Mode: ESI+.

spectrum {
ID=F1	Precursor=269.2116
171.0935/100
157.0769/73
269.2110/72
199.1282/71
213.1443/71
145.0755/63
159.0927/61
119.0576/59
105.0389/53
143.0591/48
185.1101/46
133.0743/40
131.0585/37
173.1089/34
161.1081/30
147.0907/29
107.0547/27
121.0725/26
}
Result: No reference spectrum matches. No confident formula. Retention 5.1 min.

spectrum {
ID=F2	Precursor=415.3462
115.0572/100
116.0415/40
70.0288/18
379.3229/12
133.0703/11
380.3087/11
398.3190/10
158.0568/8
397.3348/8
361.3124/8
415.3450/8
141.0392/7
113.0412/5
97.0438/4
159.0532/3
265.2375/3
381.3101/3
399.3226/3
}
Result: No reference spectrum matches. No confident formula. Mass differences fit NH3 to 398.3190, H2O + NH3 to 380.3087. By mass alone: 70.0288 C3H4NO+. Retention 5.1 min.

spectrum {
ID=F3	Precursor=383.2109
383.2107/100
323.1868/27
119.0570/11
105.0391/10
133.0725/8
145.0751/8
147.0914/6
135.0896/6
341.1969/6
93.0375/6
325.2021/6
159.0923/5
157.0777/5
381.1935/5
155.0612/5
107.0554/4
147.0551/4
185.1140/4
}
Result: Best ion formula, uncertain: C26H27N2O+. Possibly formed in the source. Retention 5.1 min.

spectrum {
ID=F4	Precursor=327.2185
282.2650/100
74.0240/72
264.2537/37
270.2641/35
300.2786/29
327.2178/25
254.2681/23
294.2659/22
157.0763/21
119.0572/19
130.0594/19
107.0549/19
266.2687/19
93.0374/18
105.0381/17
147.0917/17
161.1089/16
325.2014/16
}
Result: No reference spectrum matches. No confident formula. By mass alone: 157.0763 C10H9N2+, 147.0917 C9H11N2+, 74.0240 C2H4NO2+. Retention 5.1 min.

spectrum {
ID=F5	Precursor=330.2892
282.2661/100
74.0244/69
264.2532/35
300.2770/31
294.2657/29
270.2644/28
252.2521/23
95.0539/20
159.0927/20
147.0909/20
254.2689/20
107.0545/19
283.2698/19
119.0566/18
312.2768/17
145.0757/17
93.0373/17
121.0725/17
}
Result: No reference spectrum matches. No confident formula. Mass differences fit CH2O to 300.2770. By mass alone: 145.0757 C9H9N2+. Retention 5.2 min.

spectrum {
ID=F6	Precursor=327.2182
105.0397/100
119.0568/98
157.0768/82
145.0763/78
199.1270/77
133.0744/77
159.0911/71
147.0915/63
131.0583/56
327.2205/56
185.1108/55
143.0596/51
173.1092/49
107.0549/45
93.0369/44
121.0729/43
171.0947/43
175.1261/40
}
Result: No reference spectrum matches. No confident formula. By mass alone: 159.0911 C10H11N2+, 147.0915 C9H11N2+, 145.0763 C9H9N2+. Often a marker: 159.0911 (tryptophan immonium); isomers are possible. Retention 5.1 min.

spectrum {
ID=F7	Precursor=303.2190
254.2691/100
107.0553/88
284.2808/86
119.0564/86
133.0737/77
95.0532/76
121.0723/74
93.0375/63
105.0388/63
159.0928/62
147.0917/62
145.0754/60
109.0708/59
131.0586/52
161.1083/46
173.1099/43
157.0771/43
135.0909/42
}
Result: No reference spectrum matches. No confident formula. By mass alone: 147.0917 C9H11N2+. Retention 5.1 min.

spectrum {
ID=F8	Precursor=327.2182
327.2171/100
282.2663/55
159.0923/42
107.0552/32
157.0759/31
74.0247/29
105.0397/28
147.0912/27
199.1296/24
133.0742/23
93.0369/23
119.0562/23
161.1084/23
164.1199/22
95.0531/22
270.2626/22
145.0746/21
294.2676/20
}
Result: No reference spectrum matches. No confident formula. By mass alone: 159.0923 C10H11N2+, 157.0759 C10H9N2+, 147.0912 C9H11N2+. Often a marker: 159.0923 (tryptophan immonium); isomers are possible. Retention 5.2 min.

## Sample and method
Species: Sarcophyton glaucum
Instrument: maXis
Genotype: clade F
Latitude and longitude as deposited: 7.27 N, 134.53 E
Extract: dichloromethane-methanol (1:1)
Method: C18 reverse phase, ESI positive, maXis
Material: soft coral tissue, dried
Project: Sarcophyton coral samples from Palau
Tags: coral
